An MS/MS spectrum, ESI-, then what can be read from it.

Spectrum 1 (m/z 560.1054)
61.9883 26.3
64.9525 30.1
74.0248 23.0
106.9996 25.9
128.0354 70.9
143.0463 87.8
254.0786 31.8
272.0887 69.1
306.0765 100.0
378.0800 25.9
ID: By mass alone: 143.0463 C5H7N2O3-, 128.0354 C5H6NO3-, 74.0248 C2H4NO2-. No confident formula. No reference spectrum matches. Energy setting: 27.5.

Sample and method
Species named by the depositors: Allium macrostemon
MS platform: Q Exactive
Title: Reference metabolome of Allium macrostemon, several tissues, redundant spectra removed
